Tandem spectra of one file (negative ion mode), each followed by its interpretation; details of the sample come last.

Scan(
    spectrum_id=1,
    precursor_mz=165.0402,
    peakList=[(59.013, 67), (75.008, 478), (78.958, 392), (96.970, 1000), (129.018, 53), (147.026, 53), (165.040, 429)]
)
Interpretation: The ion is C5H9O6-. Some main peaks are unassigned, so the spectrum may be mixed. The spectrum may be mixed. RT 0.4 min. Collision energy 40.

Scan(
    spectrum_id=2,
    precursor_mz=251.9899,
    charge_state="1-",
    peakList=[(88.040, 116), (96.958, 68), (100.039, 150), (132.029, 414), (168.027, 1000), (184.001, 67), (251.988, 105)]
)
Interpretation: Low-mass fragments fit 100.039 C4H6NO2-, 88.040 C3H6NO2-. RT 0.4 min. Collision energy 40.

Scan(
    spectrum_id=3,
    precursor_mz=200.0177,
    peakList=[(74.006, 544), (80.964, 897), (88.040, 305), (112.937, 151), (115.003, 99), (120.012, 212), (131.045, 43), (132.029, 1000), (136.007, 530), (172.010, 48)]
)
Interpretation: Best ion formula, uncertain: C5H7NNaO6-. This ion alone may not settle the call. Some main peaks are unassigned, so the spectrum may be mixed. RT 0.4 min. Collision energy 40.

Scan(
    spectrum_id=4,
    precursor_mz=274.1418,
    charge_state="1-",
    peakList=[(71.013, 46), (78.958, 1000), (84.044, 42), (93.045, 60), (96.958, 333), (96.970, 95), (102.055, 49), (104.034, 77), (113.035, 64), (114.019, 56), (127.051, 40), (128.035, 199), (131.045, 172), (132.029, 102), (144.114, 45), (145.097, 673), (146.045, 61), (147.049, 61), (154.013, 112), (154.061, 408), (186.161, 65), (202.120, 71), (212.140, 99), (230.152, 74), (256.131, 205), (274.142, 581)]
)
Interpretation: Neutral losses: C5H7NO3 to 145.097. Low-mass fragments fit 114.019 C4H4NO3-, 104.034 C3H6NO3-. The spectrum may be mixed. RT 0.4 min. Collision energy 40.

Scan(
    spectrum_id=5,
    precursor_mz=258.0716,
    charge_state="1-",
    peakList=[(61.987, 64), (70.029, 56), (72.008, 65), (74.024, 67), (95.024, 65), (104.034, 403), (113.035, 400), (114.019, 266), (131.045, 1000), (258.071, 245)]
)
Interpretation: Tentative formulas, best first: C9H12N3O6- (score 0.87, explains 86%). Top candidate: [M-H]- of C9H13N3O6. If C9H12N3O6-: fragments: 131.045 C4H7N2O3-, 114.019 C4H4NO3-, 113.035 C4H5N2O2-, 104.034 C3H6NO3-, 95.024 C4H3N2O-, 74.024 C2H4NO2-, 72.008 C2H2NO2-, 70.029 C3H4NO-. RT 0.4 min. Collision energy 40.

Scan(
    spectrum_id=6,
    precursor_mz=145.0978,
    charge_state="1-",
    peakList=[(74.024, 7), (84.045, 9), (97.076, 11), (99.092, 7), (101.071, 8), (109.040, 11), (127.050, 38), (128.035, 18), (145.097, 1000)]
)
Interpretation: The ion is C6H13N2O2-. RT 0.4 min. Collision energy 40.

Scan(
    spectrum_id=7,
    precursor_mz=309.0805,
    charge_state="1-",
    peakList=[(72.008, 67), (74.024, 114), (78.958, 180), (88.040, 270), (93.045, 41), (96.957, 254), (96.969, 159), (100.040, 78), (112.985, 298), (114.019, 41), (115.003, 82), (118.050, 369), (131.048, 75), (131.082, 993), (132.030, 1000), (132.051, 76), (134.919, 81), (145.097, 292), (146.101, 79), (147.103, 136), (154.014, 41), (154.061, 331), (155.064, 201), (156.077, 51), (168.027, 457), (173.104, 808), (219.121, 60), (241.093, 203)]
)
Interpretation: Low-mass fragments fit 118.050 C4H8NO3-, 115.003 C4H3O4-, 100.040 C4H6NO2-, 88.040 C3H6NO2-, 74.024 C2H4NO2-, 72.008 C2H2NO2-. RT 0.4 min. Collision energy 40.

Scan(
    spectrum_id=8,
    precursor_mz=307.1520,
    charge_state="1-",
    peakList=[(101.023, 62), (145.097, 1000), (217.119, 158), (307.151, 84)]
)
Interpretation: Likely fructosyl-lysine, NC(CCCCNCC(=O)C(O)C(O)C(O)CO)C(=O)O (C12H24N2O7, [M-H]-). Likely class: Carboxylic acids and derivatives. RT 0.4 min. Collision energy 40.
Fragment ions: 101.023 C4H5O3-; 145.097 C6H13N2O2- (*NCCCCC(N)C(=O)O); 217.119 C9H17N2O4- (*C(O)C(=O)CNCCCCC(N)C(=O)O); 307.151 C12H23N2O7- (precursor)
Ranked candidates for C12H24N2O7 [M-H]-: fructosyl-lysine, NC(CCCCNCC(=O)C(O)C(O)C(O)CO)C(=O)O 85%; something else 15%

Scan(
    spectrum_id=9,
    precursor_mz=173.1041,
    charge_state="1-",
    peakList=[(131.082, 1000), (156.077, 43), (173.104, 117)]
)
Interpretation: Tentatively Arginine, NC(N)=NCCCC(N)C(=O)O (C6H14N4O2, [M-H]-). Likely class: Carboxylic acids and derivatives. RT 0.4 min. Collision energy 40.
Fragment ions: 131.082 C5H11N2O2- loss of CH2N2; 156.077 C6H10N3O2- loss of NH3; 173.104 C6H13N4O2- (precursor)
Ranked candidates for C6H14N4O2 [M-H]-: Arginine, NC(N)=NCCCC(N)C(=O)O 55%; something else 45%

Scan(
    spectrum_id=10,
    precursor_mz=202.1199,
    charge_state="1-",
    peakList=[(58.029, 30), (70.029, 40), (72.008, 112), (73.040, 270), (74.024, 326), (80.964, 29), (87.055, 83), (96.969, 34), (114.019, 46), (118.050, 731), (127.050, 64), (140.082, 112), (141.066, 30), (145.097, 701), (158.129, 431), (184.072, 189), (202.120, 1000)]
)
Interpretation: C8H16N3O3-; most likely C8H17N3O3 as [M-H]-. No structure assigned. Likely class: Carboxylic acids and derivatives. The spectrum may be mixed. RT 0.4 min. Collision energy 40.
Fragment ions: 58.029 C2H4NO-; 70.029 C3H4NO-; 72.008 C2H2NO2-; 73.040 C2H5N2O-; 74.024 C2H4NO2-; 87.055 C3H7N2O-; 114.019 C4H4NO3- loss of C4H12N2; 118.050 C4H8NO3- loss of C4H8N2; 127.050 C5H7N2O2- loss of C3H9NO; 140.082 C6H10N3O- loss of C2H6O2; 141.066 C6H9N2O2- loss of C2H7NO; 145.097 C6H13N2O2- loss of C2H3NO; 158.129 C7H16N3O- loss of CO2; 202.120 C8H16N3O3- (precursor)
Ranked candidates for C8H17N3O3 [M-H]-: GK dipeptide, NCCCCC(NC(=O)CN)C(=O)O 38%; N(6)-carbamoylmethyllysine, NC(=O)CNCCCCC(N)C(=O)O 5%; N(6)-glycyl-lysine, NCC(=O)NCCCCC(N)C(=O)O 4%; something else 53%

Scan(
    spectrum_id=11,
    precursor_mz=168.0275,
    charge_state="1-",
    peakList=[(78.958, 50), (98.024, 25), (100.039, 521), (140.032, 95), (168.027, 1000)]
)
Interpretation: Likely glutamic acid, NC(CCC(=O)O)C(=O)O (C5H9NO4, [M+Na-2H]-). Likely class: Carboxylic acids and derivatives. This ion alone may not settle the call. RT 0.4 min. Collision energy 40.
Fragment ions: 98.024 C4H4NO2- loss of CH3NaO2; 100.039 C4H6NO2- loss of CHNaO2; 140.032 C4H7NNaO3- loss of CO; 168.027 C5H7NNaO4- (precursor)

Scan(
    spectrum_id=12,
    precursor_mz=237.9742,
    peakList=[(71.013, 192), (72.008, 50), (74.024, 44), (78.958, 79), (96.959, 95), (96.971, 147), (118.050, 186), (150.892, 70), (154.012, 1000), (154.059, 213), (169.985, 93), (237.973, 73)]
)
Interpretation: Low-mass fragments fit 72.008 C2H2NO2-, 71.013 C3H3O2-. RT 0.4 min. Collision energy 40.

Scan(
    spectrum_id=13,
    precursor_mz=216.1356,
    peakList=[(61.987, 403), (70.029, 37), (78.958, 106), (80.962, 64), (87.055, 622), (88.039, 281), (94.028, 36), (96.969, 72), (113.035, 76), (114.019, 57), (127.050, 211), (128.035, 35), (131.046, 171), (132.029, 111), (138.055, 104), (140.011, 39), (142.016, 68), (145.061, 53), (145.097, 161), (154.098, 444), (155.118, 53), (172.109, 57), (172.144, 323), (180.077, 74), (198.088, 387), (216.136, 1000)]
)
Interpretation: Neutral losses: CO2 to 172.144. Low-mass fragments fit 155.118 C8H15N2O-, 114.019 C4H4NO3-, 88.039 C3H6NO2-, 87.055 C3H7N2O-, 70.029 C3H4NO-. Tentative formulas, best first: C9H18N3O3- (score 0.49, explains 71%). The spectrum may be mixed. RT 0.4 min. Collision energy 40.

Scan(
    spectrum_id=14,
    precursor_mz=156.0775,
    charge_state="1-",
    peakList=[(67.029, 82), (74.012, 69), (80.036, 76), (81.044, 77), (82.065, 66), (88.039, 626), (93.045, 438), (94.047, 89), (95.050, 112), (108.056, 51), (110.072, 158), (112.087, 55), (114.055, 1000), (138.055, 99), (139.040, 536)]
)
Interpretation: Best ion formula, uncertain: C6H10N3O2-. RT 0.4 min. Collision energy 40.
Fragment ions: 67.029 C3H3N2- loss of C3H7NO2; 81.044 C4H5N2- loss of C2H5NO2; 82.065 C5H8N- loss of CH2N2O2; 88.039 C3H6NO2- loss of C3H4N2; 93.045 C5H5N2- loss of CH5NO2; 108.056 C5H6N3- loss of CH4O2; 110.072 C5H8N3- loss of CH2O2; 112.087 C5H10N3- loss of CO2; 114.055 C5H8NO2- loss of CH2N2

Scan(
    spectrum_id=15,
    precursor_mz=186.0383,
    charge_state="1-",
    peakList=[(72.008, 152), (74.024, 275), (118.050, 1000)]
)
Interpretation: C5H9NNaO5-; most likely C4H9NO3 as [M-H+HCOONa]-. No structure assigned. This ion alone may not settle the call. RT 0.4 min. Collision energy 40.
Fragment ions: 72.008 C2H2NO2-; 74.024 C2H4NO2-; 118.050 C4H8NO3- loss of CHNaO2

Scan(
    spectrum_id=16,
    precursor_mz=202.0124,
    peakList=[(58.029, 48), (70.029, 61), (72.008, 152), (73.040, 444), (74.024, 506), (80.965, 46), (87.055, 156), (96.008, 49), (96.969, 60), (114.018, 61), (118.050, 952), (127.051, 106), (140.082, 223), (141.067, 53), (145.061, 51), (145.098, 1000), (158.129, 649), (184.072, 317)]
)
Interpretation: Low-mass fragments fit 118.050 C4H8NO3-, 114.018 C4H4NO3-, 74.024 C2H4NO2-, 73.040 C2H5N2O-, 72.008 C2H2NO2-. Often a marker: 74.024 (glycinate); isomers are possible. The spectrum may be mixed. RT 0.4 min. Collision energy 40.
